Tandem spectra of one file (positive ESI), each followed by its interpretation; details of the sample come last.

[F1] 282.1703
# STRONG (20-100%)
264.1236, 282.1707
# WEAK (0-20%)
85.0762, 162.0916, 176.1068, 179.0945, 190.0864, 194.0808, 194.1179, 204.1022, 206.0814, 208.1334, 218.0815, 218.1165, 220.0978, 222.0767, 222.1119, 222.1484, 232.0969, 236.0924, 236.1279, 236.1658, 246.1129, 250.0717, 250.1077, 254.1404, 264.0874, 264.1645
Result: Ion C15H24NO4+, likely [M+H]+ of C15H23NO4; structure open. Retention time: 183 s.

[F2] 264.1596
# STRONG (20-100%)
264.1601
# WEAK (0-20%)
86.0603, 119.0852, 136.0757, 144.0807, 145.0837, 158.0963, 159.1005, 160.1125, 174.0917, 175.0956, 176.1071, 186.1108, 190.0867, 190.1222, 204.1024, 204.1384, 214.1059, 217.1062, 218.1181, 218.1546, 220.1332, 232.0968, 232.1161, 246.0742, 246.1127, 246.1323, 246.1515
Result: Ion C15H22NO3+, likely [M+H]+ of C15H21NO3; structure open. Retention time: 182 s.

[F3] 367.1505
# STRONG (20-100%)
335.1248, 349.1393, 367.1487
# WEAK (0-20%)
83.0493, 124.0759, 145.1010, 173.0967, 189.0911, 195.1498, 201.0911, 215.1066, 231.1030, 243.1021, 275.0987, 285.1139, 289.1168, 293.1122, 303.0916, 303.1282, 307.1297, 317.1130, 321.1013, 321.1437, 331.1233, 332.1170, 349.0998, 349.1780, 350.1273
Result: Tentative composition C17H23N2O7+. Retention time: 185 s.
Peak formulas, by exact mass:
  367.1487 C17H23N2O7+ precursor
  349.1393 C17H21N2O6+ (H2O lost)
  335.1248 C16H19N2O6+ (CH4O lost)
  317.1130 C16H17N2O5+ (CH6O2 lost)
  307.1297 C15H19N2O5+ (C2H4O2 lost)
  289.1168 C12H19NO7+•
  243.1021 C15H15O3+ (C2H8N2O4 lost)
  215.1066 C14H15O2+ (C3H8N2O5 lost)
  201.0911 C13H13O2+ (C4H10N2O5 lost)
  195.1498 C11H19N2O+ (C6H4O6 lost)
  189.0911 C12H13O2+ (C5H10N2O5 lost)
  173.0967 C12H13O+ (C5H10N2O6 lost)
  145.1010 C11H13+
  124.0759 C7H10NO+
  83.0493 C5H7O+

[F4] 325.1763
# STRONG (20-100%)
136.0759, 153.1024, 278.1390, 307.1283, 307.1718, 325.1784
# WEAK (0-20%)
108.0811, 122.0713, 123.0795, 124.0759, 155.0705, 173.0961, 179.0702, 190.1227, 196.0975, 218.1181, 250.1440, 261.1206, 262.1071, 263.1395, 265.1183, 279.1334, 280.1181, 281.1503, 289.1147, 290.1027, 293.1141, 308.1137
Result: Mass differences fit C2H7N to 280.1181, C2H6O to 279.1334, C2H5NO2 to 250.1440. Low-mass fragments fit 155.0705 C8H11O3+, 153.1024 C8H13N2O+, 136.0759 C8H10NO+, 124.0759 C7H10NO+, 122.0713 C6H8N3+, 108.0811 C7H10N+. No formula scored well. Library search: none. Retention time: 188 s.

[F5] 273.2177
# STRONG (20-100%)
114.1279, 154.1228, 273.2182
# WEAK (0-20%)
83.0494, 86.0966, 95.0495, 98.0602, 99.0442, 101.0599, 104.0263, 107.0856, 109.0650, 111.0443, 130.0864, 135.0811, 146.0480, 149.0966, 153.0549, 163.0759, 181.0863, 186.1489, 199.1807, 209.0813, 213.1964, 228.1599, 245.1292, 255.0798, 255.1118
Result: Tentative composition C14H29N2O3+. Retention time: 187 s.
Peak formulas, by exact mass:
  273.2182 C14H29N2O3+ precursor
  228.1599 C12H22NO3+ (C2H7N lost)
  213.1964 C12H25N2O+ (C2H4O2 lost)
  199.1807 C11H23N2O+ (C3H6O2 lost)
  186.1489 C10H20NO2+ (C4H9NO lost)
  154.1228 C9H16NO+ (C5H13NO2 lost)
  149.0966 C10H13O+ (C4H16N2O2 lost)
  135.0811 C9H11O+ (C5H18N2O2 lost)
  130.0864 C6H12NO2+ (C8H17NO lost)
  114.1279 C7H16N+ (C7H13NO3 lost)
  111.0443 C6H7O2+ (C8H22N2O lost)
  109.0650 C7H9O+ (C7H20N2O2 lost)
  107.0856 C8H11+ (C6H18N2O3 lost)
  104.0263 C7H4O+•
  101.0599 C5H9O2+ (C9H20N2O lost)
  99.0442 C5H7O2+ (C9H22N2O lost)
  98.0602 C5H8NO+ (C9H21NO2 lost)
  95.0495 C6H7O+ (C8H22N2O2 lost)
  86.0966 C5H12N+ (C9H17NO3 lost)
  83.0494 C5H7O+ (C9H22N2O2 lost)

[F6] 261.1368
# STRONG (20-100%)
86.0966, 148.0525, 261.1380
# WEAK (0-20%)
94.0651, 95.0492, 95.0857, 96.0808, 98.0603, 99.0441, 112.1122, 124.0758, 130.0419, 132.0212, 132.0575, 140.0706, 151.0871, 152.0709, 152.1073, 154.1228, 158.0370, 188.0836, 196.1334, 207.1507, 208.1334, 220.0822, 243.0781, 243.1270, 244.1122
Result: Mass differences fit H2O to 243.1270. Low-mass fragments fit 154.1228 C9H16NO+, 140.0706 C7H10NO2+, 112.1122 C7H14N+, 96.0808 C6H10N+, 86.0966 C5H12N+. Tentative formulas, best first: C12H22ClN2O2+ (score 0.19, explains 83%). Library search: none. Retention time: 197 s.

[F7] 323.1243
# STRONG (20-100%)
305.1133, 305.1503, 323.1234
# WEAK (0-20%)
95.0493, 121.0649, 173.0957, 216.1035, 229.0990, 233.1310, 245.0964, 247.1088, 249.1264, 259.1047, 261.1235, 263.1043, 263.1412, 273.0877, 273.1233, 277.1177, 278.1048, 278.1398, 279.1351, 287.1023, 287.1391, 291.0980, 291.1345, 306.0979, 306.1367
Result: Composition C15H19N2O6+; not identified further. Retention time: 187 s.
Peak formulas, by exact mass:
  323.1234 C15H19N2O6+ precursor
  306.0979 C15H16NO6+ (NH3 lost)
  305.1133 C15H17N2O5+ (H2O lost)
  291.0980 C14H15N2O5+ (CH4O lost)
  287.1023 C15H15N2O4+ (2 H2O lost)
  279.1351 C14H19N2O4+ (CO2 lost)
  277.1177 C14H17N2O4+ (CH2O2 lost)
  273.0877 C14H13N2O4+ (CH6O2 lost)
  261.1235 C14H17N2O3+ (CH2O3 lost)
  259.1047 C11H17NO6+•
  247.1088 C13H15N2O3+ (C2H4O3 lost)
  173.0957 C12H13O+ (C3H6N2O5 lost)
  121.0649 C8H9O+
  95.0493 C6H7O+

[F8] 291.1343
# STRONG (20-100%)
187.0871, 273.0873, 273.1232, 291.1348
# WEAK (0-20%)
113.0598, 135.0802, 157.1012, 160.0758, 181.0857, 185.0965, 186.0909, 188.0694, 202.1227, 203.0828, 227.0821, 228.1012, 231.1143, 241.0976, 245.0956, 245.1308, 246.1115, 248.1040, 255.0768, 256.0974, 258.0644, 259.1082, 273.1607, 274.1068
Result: Composition C15H19N2O4+; not identified further. A better scan would help confirm this. Retention time: 197 s.
Peak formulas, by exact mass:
  291.1348 C15H19N2O4+ precursor
  274.1068 C15H16NO4+ (NH3 lost)
  273.1232 C15H17N2O3+ (H2O lost)
  259.1082 C14H15N2O3+ (CH4O lost)
  256.0974 C15H14NO3+ (H2O + NH3 lost)
  248.1040 C14H16O4+•
  241.0976 C14H13N2O2+ (CH6O2 lost)
  227.0821 C13H11N2O2+ (C2H8O2 lost)
  202.1227 C13H16NO+ (C2H3NO3 lost)
  187.0871 C11H11N2O+ (C4H8O3 lost)
  186.0909 C12H12NO+ (C3H7NO3 lost)
  185.0965 C13H13O+ (C2H6N2O3 lost)
  181.0857 C10H13O3+ (C5H6N2O lost)
  160.0758 C10H10NO+ (C5H9NO3 lost)
  157.1012 C12H13+ (C3H6N2O4 lost)
  135.0802 C9H11O+ (C6H8N2O3 lost)
  113.0598 C6H9O2+ (C9H10N2O2 lost)

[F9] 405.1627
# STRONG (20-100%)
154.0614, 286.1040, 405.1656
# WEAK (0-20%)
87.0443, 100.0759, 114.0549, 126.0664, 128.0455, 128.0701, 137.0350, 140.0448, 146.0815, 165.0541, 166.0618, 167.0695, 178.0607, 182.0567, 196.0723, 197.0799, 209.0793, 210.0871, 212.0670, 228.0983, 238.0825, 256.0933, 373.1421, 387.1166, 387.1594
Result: Low-mass fragments fit 154.0614 C6H8N3O2+, 146.0815 C6H12NO3+, 126.0664 C5H8N3O+, 100.0759 C5H10NO+. No formula scored well. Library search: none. Retention time: 185 s.

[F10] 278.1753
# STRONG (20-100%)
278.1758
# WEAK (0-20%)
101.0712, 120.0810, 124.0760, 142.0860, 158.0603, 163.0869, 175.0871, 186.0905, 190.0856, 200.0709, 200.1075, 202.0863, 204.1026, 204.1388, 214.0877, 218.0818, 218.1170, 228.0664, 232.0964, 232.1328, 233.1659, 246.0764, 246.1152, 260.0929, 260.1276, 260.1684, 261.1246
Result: Tentative composition C16H24NO3+. Retention time: 184 s.

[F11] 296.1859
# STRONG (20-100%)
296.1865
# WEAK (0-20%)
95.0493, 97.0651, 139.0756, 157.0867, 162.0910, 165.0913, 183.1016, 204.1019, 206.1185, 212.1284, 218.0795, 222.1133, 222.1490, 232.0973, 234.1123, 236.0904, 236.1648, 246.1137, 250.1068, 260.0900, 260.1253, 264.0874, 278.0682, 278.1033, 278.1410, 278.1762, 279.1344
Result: Tentative composition C16H26NO4+. Retention time: 182 s.
Peak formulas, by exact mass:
  296.1865 C16H26NO4+ precursor
  278.1762 C16H24NO3+ (H2O lost)
  236.1648 C14H22NO2+ (C2H4O2 lost)
  234.1123 C13H16NO3+ (C3H10O lost)
  222.1490 C13H20NO2+ (C3H6O2 lost)
  222.1133 C12H16NO3+ (C4H10O lost)
  212.1284 C11H18NO3+ (C5H8O lost)
  206.1185 C12H16NO2+ (C4H10O2 lost)
  183.1016 C10H15O3+ (C6H11NO lost)
  165.0913 C10H13O2+ (C6H13NO2 lost)
  162.0910 C10H12NO+ (C6H14O3 lost)
  157.0867 C8H13O3+ (C8H13NO lost)
  139.0756 C8H11O2+ (C8H15NO2 lost)
  97.0651 C6H9O+ (C10H17NO3 lost)
  95.0493 C6H7O+

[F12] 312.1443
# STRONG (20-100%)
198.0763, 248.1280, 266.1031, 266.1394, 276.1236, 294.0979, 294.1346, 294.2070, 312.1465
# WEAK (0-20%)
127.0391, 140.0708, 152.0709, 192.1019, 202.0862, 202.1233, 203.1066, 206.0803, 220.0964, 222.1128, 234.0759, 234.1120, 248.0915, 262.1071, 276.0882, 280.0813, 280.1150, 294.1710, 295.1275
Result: Ion C15H22NO6+, likely [M+H]+ of C15H21NO6; structure open. Retention time: 201 s.
Candidates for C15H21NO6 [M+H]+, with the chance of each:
  28% Domoic acid, CC(=CC=CC(C)C(=O)O)C1CNC(C(=O)O)C1CC(=O)O
  72% not listed
Peak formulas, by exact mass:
  312.1465 C15H22NO6+ precursor
  294.1346 C15H20NO5+ (H2O lost)
  276.1236 C15H18NO4+ (2 H2O lost)
  266.1394 C14H20NO4+ (CH2O2 lost)
  266.1031 C13H16NO5+ (C2H6O lost)
  262.1071 C14H16NO4+ (CH6O2 lost)
  248.1280 C14H18NO3+ (CH2O2 + H2O lost)
  248.0915 C13H14NO4+ (C2H8O2 lost)
  234.1120 C13H16NO3+ (C2H6O3 lost)
  234.0759 C12H12NO4+ (C3H10O2 lost)
  222.1128 C12H16NO3+ (C3H6O3 lost)
  220.0964 C12H14NO3+ (C3H8O3 lost)
  203.1066 C13H15O2+ (C2H7NO4 lost)
  202.1233 C13H16NO+ (C2H6O5 lost)
  202.0862 C12H12NO2+ (C3H10O4 lost)
  198.0763 C9H12NO4+ (C6H10O2 lost)
  192.1019 C11H14NO2+ (C4H8O4 lost)
  152.0709 C8H10NO2+ (C7H12O4 lost)
  140.0708 C7H10NO2+ (C8H12O4 lost)
  127.0391 C6H7O3+ (C9H15NO3 lost)

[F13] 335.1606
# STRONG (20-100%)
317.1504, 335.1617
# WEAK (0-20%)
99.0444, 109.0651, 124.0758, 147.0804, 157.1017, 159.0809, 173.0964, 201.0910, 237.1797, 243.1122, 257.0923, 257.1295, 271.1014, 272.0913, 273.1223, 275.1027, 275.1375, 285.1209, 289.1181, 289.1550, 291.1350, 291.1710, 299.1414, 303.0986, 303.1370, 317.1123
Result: Tentative composition C17H23N2O5+. This spectrum alone may not be enough to confirm it. Retention time: 189 s.
Peak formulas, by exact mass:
  335.1617 C17H23N2O5+ precursor
  317.1504 C17H21N2O4+ (H2O lost)
  291.1710 C16H23N2O3+ (CO2 lost)
  291.1350 C15H19N2O4+ (C2H4O lost)
  289.1550 C16H21N2O3+ (CH2O2 lost)
  289.1181 C15H17N2O4+ (C2H6O lost)
  275.1027 C14H15N2O4+ (C3H8O lost)
  272.0913 C15H14NO4+ (C2H9NO lost)
  257.1295 C15H17N2O2+ (C2H6O3 lost)
  257.0923 C14H13N2O3+ (C3H10O2 lost)
  243.1122 C14H15N2O2+ (C3H8O3 lost)
  201.0910 C13H13O2+ (C4H10N2O3 lost)
  173.0964 C12H13O+ (C5H10N2O4 lost)
  159.0809 C11H11O+ (C6H12N2O4 lost)
  157.1017 C12H13+ (C5H10N2O5 lost)
  147.0804 C10H11O+ (C7H12N2O4 lost)
  124.0758 C7H10NO+
  109.0651 C7H9O+
  99.0444 C5H7O2+

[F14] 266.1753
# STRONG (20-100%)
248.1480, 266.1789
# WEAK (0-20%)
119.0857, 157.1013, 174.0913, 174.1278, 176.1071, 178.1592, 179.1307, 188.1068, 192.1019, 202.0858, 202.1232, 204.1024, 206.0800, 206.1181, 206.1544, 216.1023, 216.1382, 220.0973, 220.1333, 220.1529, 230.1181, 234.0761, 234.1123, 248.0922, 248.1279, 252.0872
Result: Mass differences fit C2H6O to 220.1333. Low-mass fragments fit 174.1278 C12H16N+, 119.0857 C9H11+. No formula scored well. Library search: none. Retention time: 189 s.

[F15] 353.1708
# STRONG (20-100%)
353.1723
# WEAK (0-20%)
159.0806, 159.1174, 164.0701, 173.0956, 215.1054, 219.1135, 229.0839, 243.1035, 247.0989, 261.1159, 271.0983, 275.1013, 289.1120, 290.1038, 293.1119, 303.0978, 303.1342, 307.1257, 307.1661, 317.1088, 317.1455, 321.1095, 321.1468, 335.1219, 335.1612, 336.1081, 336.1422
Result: Tentative composition C17H25N2O6+. A better scan would help confirm this. Retention time: 193 s.
Candidates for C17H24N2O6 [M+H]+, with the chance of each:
  16% CCn1c(=O)c(=O)n(CC(O)C(O)C(O)CO)c2cc(C)c(C)cc21
  5% COC(=O)CCN(CCOC(C)=O)c1cc(NC(C)=O)ccc1OC
  79% not listed
Peak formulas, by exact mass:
  353.1723 C17H25N2O6+ precursor
  335.1612 C17H23N2O5+ (H2O lost)
  307.1661 C16H23N2O4+ (CH2O2 lost)
  303.1342 C16H19N2O4+ (CH6O2 lost)
  219.1135 C12H15N2O2+ (C5H10O4 lost)
  173.0956 C12H13O+ (C5H12N2O5 lost)
  164.0701 C9H10NO2+ (C8H15NO4 lost)
  159.1174 C12H15+ (C5H10N2O6 lost)
  159.0806 C11H11O+ (C6H14N2O5 lost)

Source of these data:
Source given for the study: environmental samples
Instrument: Q Exactive
Preparation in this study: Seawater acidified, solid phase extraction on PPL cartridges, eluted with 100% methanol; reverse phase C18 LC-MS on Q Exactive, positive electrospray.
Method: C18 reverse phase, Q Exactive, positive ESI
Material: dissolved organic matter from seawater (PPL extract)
Extract: solid phase extraction (PPL), methanol
Data set: Lab ETNP 2017 and 2018
Keywords: DOM, marine metabolomes
Accession: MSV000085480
